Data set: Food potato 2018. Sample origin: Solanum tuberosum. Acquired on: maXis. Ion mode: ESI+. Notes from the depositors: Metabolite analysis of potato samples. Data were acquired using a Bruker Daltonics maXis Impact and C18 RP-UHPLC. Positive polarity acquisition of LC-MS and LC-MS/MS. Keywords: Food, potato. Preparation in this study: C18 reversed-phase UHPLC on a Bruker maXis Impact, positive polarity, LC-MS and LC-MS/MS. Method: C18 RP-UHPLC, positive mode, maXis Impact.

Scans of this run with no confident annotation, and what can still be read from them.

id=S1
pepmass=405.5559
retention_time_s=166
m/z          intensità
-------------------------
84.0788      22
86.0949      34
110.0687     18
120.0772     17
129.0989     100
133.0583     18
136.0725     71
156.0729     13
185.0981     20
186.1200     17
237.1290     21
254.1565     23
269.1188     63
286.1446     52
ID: Low-mass fragments fit 86.0949 C5H12N+, 84.0788 C5H10N+. Often a marker: 86.0949 (leucine or isoleucine immonium), 84.0788 (lysine or pipecolate immonium); isomers are possible.

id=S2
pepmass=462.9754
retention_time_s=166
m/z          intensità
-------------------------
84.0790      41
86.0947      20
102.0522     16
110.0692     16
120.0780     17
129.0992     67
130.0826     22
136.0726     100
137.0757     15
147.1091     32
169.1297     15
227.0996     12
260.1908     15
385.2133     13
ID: Low-mass fragments fit 86.0947 C5H12N+, 84.0790 C5H10N+. Often a marker: 86.0947 (leucine or isoleucine immonium), 84.0790 (lysine or pipecolate immonium); isomers are possible.

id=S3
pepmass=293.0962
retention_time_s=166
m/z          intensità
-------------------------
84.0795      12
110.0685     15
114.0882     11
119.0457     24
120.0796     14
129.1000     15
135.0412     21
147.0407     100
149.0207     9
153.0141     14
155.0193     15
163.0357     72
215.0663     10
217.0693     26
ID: Precursor loses C6H10O4 to 147.0407. Low-mass fragments fit 84.0795 C5H10N+.

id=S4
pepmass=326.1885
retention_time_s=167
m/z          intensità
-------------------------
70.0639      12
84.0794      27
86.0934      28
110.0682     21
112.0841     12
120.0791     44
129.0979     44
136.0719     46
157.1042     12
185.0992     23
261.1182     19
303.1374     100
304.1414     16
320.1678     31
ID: Low-mass fragments fit 84.0794 C5H10N+, 70.0639 C4H8N+. Often a marker: 84.0794 (lysine or pipecolate immonium); isomers are possible.

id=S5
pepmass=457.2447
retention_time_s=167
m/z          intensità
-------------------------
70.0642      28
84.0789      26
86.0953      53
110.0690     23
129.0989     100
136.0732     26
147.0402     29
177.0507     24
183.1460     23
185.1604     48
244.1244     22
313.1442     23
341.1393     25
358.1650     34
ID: Low-mass fragments fit 86.0953 C5H12N+, 84.0789 C5H10N+, 70.0642 C4H8N+. Often a marker: 86.0953 (leucine or isoleucine immonium), 84.0789 (lysine or pipecolate immonium), 70.0642 (proline immonium); isomers are possible.

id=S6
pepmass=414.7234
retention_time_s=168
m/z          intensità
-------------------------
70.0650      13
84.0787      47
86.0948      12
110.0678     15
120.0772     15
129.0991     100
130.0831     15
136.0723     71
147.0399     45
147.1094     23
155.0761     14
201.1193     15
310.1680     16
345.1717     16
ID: Low-mass fragments fit 86.0948 C5H12N+, 84.0787 C5H10N+, 70.0650 C4H8N+. Often a marker: 84.0787 (lysine or pipecolate immonium); isomers are possible.

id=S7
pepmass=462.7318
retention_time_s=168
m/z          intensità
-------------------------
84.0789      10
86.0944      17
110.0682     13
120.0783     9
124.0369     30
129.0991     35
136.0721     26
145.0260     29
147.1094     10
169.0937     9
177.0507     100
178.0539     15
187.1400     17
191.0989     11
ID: Low-mass fragments fit 86.0944 C5H12N+, 84.0789 C5H10N+. Often a marker: 86.0944 (leucine or isoleucine immonium); isomers are possible.

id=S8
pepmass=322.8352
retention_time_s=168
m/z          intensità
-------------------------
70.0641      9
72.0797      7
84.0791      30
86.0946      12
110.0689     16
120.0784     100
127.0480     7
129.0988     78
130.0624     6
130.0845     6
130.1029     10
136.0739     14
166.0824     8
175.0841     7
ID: Low-mass fragments fit 86.0946 C5H12N+, 84.0791 C5H10N+, 72.0797 C4H10N+, 70.0641 C4H8N+. Often a marker: 84.0791 (lysine or pipecolate immonium); isomers are possible.

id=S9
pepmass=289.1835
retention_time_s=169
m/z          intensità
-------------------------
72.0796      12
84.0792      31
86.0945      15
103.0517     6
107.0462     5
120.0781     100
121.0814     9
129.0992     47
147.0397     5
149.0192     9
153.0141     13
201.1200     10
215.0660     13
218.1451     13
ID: Low-mass fragments fit 86.0945 C5H12N+, 84.0792 C5H10N+, 72.0796 C4H10N+. Often a marker: 86.0945 (leucine or isoleucine immonium), 84.0792 (lysine or pipecolate immonium); isomers are possible.

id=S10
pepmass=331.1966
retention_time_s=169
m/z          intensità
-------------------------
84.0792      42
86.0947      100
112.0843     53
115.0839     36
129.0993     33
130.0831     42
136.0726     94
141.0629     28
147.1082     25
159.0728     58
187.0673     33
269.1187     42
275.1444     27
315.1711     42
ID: Low-mass fragments fit 86.0947 C5H12N+, 84.0792 C5H10N+. Often a marker: 86.0947 (leucine or isoleucine immonium), 84.0792 (lysine or pipecolate immonium); isomers are possible.

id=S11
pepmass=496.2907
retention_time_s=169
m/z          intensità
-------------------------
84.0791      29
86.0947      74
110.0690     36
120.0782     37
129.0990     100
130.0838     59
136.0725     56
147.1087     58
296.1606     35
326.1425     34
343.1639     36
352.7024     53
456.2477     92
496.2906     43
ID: Low-mass fragments fit 86.0947 C5H12N+, 84.0791 C5H10N+. Often a marker: 86.0947 (leucine or isoleucine immonium), 84.0791 (lysine or pipecolate immonium); isomers are possible.

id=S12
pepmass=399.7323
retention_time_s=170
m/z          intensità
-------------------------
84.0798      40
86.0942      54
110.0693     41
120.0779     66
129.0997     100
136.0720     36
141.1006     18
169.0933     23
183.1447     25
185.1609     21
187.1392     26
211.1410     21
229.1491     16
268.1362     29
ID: Low-mass fragments fit 86.0942 C5H12N+, 84.0798 C5H10N+. Often a marker: 86.0942 (leucine or isoleucine immonium), 84.0798 (lysine or pipecolate immonium); isomers are possible.

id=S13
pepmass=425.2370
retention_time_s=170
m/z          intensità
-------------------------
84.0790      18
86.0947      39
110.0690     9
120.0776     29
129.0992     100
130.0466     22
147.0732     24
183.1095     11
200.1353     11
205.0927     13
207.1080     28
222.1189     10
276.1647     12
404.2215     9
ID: Low-mass fragments fit 86.0947 C5H12N+, 84.0790 C5H10N+. Often a marker: 86.0947 (leucine or isoleucine immonium), 84.0790 (lysine or pipecolate immonium); isomers are possible.

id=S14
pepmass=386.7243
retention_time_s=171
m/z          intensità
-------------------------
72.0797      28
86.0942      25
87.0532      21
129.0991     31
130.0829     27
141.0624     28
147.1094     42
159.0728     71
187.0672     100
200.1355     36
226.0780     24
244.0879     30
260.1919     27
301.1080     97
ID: Low-mass fragments fit 87.0532 C3H7N2O+, 86.0942 C5H12N+, 72.0797 C4H10N+. Often a marker: 86.0942 (leucine or isoleucine immonium); isomers are possible.

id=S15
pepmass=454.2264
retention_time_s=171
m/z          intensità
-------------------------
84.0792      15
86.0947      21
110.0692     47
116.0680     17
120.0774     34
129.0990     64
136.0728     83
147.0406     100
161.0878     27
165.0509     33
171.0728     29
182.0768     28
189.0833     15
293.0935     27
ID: Low-mass fragments fit 116.0680 C5H10NO2+, 86.0947 C5H12N+, 84.0792 C5H10N+. Often a marker: 86.0947 (leucine or isoleucine immonium), 84.0792 (lysine or pipecolate immonium); isomers are possible.

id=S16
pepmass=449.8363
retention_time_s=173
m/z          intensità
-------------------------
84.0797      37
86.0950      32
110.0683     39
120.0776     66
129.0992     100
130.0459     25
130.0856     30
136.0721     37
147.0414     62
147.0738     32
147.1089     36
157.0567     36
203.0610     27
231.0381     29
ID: Low-mass fragments fit 147.0738 C5H11N2O3+, 86.0950 C5H12N+, 84.0797 C5H10N+. Often a marker: 86.0950 (leucine or isoleucine immonium), 84.0797 (lysine or pipecolate immonium); isomers are possible.

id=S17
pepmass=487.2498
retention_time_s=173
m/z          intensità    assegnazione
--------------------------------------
110.0682     4
111.0406     5
120.0779     4
129.0995     10
136.0723     13
147.0405     100
148.0441     6
156.0733     10
163.0352     3
165.0518     3
173.1250     17
200.0999     5
201.1184     5
293.0964     27           C10H17N2O8+ (C10H18N4 lost)
ID: Ion formula probably C20H35N6O8+. This spectrum alone may not be enough to confirm it. Estimated probability 0.57.
Candidates for C20H34N6O8 [M+H]+, with the chance of each: CC(NC(=O)C(N)CC(=O)O)C(=O)NCC(=O)N1CCCC1C(=O)NC(CCCCN)C(=O)O (in silico), p=0.12; something else, p=0.88

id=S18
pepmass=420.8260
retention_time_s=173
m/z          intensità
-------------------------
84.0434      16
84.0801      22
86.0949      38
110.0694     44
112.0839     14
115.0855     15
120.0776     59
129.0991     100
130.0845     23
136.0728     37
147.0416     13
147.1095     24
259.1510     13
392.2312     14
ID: Low-mass fragments fit 115.0855 C5H11N2O+, 86.0949 C5H12N+, 84.0801 C5H10N+. Often a marker: 86.0949 (leucine or isoleucine immonium), 84.0801 (lysine or pipecolate immonium); isomers are possible.

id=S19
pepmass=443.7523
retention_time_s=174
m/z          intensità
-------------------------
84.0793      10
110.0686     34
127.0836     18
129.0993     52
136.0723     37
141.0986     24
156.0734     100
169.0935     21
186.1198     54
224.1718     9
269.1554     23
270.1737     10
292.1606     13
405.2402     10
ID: Low-mass fragments fit 84.0793 C5H10N+.

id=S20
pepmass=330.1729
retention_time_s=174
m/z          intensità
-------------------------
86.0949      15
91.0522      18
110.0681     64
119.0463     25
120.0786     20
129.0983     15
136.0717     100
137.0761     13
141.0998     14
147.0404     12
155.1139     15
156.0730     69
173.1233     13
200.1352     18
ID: Low-mass fragments fit 86.0949 C5H12N+.

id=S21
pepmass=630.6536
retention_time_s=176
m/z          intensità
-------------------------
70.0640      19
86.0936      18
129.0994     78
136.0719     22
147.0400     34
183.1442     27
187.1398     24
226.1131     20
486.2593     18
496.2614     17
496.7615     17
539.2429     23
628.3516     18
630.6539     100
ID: Low-mass fragments fit 70.0640 C4H8N+. Often a marker: 70.0640 (proline immonium); isomers are possible.

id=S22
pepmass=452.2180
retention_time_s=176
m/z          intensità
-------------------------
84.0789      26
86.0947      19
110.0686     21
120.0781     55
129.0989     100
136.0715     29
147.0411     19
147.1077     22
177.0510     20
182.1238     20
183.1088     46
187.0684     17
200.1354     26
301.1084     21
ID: Low-mass fragments fit 86.0947 C5H12N+, 84.0789 C5H10N+. Often a marker: 86.0947 (leucine or isoleucine immonium), 84.0789 (lysine or pipecolate immonium); isomers are possible.

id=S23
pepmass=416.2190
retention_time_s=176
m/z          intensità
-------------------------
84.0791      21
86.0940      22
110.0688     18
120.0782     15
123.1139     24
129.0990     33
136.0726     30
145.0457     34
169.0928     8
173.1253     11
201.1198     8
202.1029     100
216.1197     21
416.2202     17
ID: Low-mass fragments fit 84.0791 C5H10N+. Often a marker: 84.0791 (lysine or pipecolate immonium); isomers are possible.

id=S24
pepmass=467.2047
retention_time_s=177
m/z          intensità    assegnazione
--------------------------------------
86.0949      8            C5H12N+
120.0779     26
127.0839     9
129.0992     16
136.0721     7
142.0828     15
166.0826     47
169.0932     7
187.1034     100
188.1056     9
207.1089     13
215.0983     16           C4H15N4O6+
220.0918     6            C7H14N3O5+
253.1128     28           C7H17N4O6+
ID: C21H31N4O8+; most likely C21H30N4O8 as [M+H]+. No structure assigned. Likely class: Polypeptides. Estimated probability 0.99.
Candidates for C21H30N4O8 [M+H]+, with the chance of each: CC(C)C(NC(=O)C(N)CC(=O)O)C(=O)NC(CO)C(=O)NC(Cc1ccccc1)C(=O)O (in silico), p=0.17; O=CNC(CCCCNCC(=O)O)C(=O)NC(CO)C(=O)NC(Cc1ccccc1)C(=O)O (in silico), p=0.03; something else, p=0.80

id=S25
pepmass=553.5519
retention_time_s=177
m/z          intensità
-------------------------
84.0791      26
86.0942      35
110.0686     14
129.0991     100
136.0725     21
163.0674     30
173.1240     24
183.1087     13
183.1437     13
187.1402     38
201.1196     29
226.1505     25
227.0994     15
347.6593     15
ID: Low-mass fragments fit 86.0942 C5H12N+, 84.0791 C5H10N+. Often a marker: 86.0942 (leucine or isoleucine immonium), 84.0791 (lysine or pipecolate immonium); isomers are possible.

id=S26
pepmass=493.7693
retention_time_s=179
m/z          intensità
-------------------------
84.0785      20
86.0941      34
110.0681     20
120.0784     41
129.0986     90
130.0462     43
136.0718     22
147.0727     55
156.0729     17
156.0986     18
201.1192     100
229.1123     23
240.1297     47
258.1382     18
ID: Low-mass fragments fit 86.0941 C5H12N+, 84.0785 C5H10N+. Often a marker: 86.0941 (leucine or isoleucine immonium), 84.0785 (lysine or pipecolate immonium); isomers are possible.

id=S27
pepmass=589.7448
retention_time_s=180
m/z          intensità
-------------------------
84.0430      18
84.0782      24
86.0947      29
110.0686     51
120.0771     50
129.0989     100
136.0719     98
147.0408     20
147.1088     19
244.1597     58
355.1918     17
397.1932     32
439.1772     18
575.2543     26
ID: Low-mass fragments fit 86.0947 C5H12N+. Often a marker: 86.0947 (leucine or isoleucine immonium); isomers are possible.

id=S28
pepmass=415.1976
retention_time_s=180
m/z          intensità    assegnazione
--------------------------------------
70.0646      14           C4H8N+
84.0788      34           C5H10N+
86.0949      36           C5H12N+
110.0691     17           C5H8N3+
120.0778     17
121.0973     12           C4H13N2O2+
129.0987     99
133.0275     11           C8H5O2+
136.0727     100
137.0757     15
181.0932     26
186.1193     14
209.0884     12
226.1503     11
ID: Ion formula probably C21H27N4O5+. This spectrum alone may not be enough to confirm it. Estimated probability 0.59.

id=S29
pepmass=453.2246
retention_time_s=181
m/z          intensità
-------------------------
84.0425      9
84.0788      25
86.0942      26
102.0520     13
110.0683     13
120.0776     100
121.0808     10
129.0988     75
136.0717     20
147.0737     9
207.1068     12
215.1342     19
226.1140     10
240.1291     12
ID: Low-mass fragments fit 147.0737 C5H11N2O3+, 86.0942 C5H12N+, 84.0788 C5H10N+. Often a marker: 86.0942 (leucine or isoleucine immonium), 84.0788 (lysine or pipecolate immonium); isomers are possible.
